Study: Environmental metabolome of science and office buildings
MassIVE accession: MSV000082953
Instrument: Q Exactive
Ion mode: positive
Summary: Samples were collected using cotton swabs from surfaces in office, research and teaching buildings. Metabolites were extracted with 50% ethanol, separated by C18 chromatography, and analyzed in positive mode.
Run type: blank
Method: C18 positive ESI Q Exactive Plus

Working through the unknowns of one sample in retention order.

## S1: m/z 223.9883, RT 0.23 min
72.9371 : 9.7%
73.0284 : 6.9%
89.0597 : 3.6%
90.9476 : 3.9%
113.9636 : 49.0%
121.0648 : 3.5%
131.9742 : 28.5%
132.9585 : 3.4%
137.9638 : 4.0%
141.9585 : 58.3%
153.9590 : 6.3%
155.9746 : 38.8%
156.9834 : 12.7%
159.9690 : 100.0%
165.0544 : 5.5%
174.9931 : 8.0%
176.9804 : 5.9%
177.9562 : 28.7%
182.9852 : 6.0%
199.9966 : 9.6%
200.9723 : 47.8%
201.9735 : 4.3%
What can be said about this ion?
Likely inorganic or metal-containing ion. Confidence 0.80.

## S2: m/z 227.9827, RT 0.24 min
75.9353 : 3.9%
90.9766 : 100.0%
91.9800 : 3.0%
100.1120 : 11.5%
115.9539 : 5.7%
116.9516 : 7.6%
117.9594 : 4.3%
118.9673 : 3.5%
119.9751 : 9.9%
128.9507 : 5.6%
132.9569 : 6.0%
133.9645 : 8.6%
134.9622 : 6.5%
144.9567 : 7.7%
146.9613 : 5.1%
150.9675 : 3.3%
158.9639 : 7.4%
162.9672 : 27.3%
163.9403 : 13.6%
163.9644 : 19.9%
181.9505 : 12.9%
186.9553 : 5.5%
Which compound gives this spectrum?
Likely inorganic or metal-containing ion. Confidence 0.80.

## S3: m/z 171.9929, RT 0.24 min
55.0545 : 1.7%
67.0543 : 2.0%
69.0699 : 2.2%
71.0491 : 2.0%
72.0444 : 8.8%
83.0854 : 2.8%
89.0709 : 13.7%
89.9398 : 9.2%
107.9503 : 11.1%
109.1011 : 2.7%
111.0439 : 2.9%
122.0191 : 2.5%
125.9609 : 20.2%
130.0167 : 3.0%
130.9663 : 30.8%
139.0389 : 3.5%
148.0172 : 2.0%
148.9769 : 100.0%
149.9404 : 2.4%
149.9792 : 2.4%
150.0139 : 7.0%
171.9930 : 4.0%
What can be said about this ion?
Likely inorganic or metal-containing ion. Confidence 0.80.
